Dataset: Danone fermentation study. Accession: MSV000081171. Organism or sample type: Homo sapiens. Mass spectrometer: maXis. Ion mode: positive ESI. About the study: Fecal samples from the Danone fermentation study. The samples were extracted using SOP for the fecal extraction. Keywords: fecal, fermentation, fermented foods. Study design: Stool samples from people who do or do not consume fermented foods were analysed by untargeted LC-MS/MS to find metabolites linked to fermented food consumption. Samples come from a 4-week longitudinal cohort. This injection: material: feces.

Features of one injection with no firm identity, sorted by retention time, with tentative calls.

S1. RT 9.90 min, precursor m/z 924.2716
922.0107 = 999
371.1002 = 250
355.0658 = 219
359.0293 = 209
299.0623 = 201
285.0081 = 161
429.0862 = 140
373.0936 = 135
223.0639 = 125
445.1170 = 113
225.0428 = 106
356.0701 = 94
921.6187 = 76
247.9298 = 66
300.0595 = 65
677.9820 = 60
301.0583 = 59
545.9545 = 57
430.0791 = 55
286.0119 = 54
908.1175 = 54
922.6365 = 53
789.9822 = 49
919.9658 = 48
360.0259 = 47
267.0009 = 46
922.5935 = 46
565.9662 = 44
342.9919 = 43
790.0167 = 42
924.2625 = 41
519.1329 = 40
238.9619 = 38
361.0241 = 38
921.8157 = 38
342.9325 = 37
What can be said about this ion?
Likely siloxane background ion. This scan alone may not settle the call. Confidence 0.93.

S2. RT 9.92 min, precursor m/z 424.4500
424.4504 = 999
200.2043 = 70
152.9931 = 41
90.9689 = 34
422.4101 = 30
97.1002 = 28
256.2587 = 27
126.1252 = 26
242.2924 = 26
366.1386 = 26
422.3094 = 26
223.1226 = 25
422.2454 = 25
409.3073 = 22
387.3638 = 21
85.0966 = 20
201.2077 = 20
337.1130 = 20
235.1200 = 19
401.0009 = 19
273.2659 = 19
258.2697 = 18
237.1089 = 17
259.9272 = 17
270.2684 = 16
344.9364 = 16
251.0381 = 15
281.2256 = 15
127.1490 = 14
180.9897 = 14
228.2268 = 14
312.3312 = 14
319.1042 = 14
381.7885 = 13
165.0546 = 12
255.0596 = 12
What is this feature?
Best ion formula, uncertain: C28H58NO+. This scan alone may not settle the call.

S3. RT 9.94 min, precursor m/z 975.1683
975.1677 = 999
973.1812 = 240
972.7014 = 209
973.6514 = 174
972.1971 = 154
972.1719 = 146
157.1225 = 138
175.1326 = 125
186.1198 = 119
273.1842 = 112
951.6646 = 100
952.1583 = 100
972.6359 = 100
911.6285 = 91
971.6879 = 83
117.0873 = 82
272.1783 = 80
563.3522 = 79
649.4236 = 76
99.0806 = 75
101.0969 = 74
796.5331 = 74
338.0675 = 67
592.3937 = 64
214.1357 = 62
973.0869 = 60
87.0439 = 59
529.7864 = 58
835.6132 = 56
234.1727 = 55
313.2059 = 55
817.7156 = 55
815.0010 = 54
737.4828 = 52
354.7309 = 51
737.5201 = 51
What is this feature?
Fragments with one fitting formula: 157.1225 C9H17O2+, 99.0806 C6H11O+, 87.0439 C4H7O2+.

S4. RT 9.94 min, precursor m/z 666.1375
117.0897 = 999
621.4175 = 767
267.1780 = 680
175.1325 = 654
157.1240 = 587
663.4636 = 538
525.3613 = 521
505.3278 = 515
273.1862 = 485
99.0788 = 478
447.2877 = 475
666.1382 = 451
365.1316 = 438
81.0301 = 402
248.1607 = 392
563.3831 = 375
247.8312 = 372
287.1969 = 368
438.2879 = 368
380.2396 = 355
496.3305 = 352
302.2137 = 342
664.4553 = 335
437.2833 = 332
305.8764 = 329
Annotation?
Likely inorganic or metal-containing ion. This scan alone may not settle the call. Confidence 0.77.

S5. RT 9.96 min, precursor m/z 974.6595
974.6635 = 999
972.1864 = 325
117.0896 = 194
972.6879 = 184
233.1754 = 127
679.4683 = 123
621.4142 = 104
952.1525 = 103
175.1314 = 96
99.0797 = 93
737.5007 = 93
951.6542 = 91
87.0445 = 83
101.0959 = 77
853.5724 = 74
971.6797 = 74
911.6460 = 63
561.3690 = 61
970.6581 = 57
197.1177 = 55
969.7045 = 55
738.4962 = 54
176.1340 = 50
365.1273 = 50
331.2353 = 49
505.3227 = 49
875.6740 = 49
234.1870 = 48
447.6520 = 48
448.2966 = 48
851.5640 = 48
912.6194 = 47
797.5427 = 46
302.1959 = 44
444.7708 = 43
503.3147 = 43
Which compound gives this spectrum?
Fragments with one fitting formula: 101.0959 C6H13O+, 87.0445 C4H7O2+.

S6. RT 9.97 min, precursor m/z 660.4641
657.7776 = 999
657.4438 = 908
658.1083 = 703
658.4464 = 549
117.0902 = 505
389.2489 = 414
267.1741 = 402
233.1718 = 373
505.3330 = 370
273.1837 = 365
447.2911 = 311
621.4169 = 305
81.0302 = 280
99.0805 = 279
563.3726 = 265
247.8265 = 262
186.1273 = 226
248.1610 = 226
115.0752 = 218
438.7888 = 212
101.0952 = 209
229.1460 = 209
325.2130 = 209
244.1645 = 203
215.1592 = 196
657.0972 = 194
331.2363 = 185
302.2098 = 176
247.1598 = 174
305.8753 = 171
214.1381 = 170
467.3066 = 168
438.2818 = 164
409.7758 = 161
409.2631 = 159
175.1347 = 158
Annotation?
Fragments with one fitting formula: 115.0752 C6H11O2+, 99.0805 C6H11O+.

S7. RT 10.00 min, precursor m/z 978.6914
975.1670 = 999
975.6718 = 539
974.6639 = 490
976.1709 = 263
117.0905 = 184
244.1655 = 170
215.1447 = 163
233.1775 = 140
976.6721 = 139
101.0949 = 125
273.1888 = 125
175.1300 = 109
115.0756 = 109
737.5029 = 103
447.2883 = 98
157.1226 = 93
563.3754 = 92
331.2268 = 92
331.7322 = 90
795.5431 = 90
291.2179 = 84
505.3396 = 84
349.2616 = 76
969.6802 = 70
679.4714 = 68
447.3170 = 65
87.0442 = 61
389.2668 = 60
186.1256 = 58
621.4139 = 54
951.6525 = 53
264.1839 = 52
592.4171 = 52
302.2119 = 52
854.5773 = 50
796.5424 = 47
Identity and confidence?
Fragments with one fitting formula: 115.0756 C6H11O2+, 87.0442 C4H7O2+.

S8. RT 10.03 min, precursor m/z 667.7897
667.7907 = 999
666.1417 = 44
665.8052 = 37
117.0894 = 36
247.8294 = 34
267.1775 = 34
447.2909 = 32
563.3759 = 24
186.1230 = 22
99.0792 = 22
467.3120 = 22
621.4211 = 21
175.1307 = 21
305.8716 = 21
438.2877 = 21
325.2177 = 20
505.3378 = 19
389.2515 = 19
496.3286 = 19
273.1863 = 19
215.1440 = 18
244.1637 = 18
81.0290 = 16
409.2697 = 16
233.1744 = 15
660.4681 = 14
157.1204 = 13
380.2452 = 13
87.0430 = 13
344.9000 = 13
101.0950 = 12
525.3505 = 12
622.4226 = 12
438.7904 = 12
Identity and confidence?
Likely inorganic or metal-containing ion. This scan alone may not settle the call. Confidence 0.78.

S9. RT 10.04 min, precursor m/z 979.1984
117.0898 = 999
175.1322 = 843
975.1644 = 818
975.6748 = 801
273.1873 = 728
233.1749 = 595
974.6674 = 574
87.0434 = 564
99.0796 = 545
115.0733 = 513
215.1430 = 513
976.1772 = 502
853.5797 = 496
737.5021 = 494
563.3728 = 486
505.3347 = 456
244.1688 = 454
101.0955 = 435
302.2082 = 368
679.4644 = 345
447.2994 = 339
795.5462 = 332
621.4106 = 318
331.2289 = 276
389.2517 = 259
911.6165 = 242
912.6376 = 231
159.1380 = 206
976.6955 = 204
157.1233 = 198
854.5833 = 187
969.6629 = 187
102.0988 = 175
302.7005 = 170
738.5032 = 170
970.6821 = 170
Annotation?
Fragments with one fitting formula: 159.1380 C9H19O2+, 87.0434 C4H7O2+.

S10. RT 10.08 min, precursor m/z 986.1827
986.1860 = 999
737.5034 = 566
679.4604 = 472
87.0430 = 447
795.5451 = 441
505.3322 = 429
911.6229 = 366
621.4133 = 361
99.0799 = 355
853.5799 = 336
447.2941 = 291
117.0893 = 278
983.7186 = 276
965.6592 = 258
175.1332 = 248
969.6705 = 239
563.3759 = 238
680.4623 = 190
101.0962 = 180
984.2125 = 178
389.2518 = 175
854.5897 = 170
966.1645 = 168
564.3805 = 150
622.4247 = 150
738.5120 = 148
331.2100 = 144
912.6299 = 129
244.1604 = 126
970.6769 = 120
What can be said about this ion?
Fragments with one fitting formula: 101.0962 C6H13O+, 87.0430 C4H7O2+.

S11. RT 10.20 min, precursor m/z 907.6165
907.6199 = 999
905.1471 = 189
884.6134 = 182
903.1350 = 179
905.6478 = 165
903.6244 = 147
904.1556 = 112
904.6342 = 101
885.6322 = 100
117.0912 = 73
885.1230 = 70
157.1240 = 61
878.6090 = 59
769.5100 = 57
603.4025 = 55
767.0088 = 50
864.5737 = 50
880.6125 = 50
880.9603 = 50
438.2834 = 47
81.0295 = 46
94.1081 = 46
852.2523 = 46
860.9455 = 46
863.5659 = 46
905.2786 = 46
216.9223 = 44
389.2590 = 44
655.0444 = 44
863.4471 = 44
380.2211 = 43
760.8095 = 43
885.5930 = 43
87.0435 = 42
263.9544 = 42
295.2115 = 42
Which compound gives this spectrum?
Fragments with one fitting formula: 117.0912 C6H13O2+, 87.0435 C4H7O2+.

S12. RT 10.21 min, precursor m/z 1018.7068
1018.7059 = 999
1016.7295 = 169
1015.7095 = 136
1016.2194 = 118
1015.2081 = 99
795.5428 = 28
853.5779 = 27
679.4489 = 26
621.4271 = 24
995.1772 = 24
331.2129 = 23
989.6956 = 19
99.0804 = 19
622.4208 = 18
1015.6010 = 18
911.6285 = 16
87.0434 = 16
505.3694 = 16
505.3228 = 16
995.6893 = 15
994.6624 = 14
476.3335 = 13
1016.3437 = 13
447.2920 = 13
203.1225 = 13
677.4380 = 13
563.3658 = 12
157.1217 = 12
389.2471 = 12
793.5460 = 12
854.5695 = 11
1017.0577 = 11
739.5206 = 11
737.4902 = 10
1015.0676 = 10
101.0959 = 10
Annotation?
Fragments with one fitting formula: 101.0959 C6H13O+, 99.0804 C6H11O+, 87.0434 C4H7O2+.

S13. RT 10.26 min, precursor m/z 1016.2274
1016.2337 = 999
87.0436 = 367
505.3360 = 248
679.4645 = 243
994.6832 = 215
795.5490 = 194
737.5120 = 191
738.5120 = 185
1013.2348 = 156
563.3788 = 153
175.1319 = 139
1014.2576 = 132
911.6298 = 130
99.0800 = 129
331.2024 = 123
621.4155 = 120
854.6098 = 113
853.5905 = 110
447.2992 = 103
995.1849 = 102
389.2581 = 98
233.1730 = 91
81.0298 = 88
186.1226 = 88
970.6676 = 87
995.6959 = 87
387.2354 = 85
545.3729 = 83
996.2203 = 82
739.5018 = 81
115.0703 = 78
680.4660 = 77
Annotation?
Losses from the precursor: HF to 996.2203. Fragments with one fitting formula: 87.0436 C4H7O2+.

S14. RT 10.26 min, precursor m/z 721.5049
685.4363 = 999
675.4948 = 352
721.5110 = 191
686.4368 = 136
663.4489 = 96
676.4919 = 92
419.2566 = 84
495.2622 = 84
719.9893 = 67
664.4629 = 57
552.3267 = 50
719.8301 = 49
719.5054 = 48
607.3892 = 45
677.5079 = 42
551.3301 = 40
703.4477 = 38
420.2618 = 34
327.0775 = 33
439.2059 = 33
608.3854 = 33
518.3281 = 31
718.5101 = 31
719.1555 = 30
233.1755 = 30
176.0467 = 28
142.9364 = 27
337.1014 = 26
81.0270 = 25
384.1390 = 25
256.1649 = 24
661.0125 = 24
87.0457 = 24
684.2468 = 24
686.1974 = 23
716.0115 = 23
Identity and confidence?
Best ion formula, uncertain: C44H70N2O4P+. This ion alone may not settle the call. Some main peaks are unassigned, so the spectrum may be mixed.

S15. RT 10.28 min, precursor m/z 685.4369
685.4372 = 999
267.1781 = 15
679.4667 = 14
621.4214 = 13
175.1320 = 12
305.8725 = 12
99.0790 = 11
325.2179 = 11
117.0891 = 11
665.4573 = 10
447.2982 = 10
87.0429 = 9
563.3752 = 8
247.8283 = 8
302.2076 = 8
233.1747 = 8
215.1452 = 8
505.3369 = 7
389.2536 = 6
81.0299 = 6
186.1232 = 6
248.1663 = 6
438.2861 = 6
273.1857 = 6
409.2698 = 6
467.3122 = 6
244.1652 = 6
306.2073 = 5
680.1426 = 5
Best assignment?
Best ion formula, uncertain: C42H63NaO4P+. This ion alone may not settle the call.

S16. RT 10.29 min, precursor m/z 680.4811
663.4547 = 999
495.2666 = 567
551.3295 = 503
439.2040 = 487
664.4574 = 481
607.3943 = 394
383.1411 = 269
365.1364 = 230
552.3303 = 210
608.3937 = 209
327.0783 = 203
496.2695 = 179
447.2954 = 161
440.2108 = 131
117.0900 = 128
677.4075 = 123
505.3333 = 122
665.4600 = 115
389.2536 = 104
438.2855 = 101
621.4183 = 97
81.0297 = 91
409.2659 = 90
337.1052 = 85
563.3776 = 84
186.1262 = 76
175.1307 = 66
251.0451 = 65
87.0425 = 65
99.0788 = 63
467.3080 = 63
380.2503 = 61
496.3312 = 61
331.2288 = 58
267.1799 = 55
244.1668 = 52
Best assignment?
[M+NH4]+ of C42H63O4P, probably Tris(2,4-di-tert-butylphenyl)phosphate, CC(C)(C)c1ccc(OP(=O)(Oc2ccc(C(C)(C)C)cc2C(C)(C)C)Oc2ccc(C(C)(C)C)cc2C(C)(C)C)c(C(C)(C)C)c1. Confidence 0.78.
Peak assignments: 186.1262: C13H16N+; 244.1668: C16H22NO+; 251.0451: C12H12O4P+; 383.1411: C22H24O4P+; 438.2855: C25H43O4P+•; 439.2040: C26H32O4P+; 440.2108: C26H33O4P+•; 495.2666: C30H40O4P+; 608.3937: C38H57O4P+•; 663.4547: C42H64O4P+ loss of NH3
Ranked candidates for C42H63O4P [M+NH4]+: Tris(2,4-di-tert-butylphenyl)phosphate, CC(C)(C)c1ccc(OP(=O)(Oc2ccc(C(C)(C)C)cc2C(C)(C)C)Oc2ccc(C(C)(C)C)cc2C(C)(C)C)c(C(C)(C)C)c1 0.78; not listed 0.22
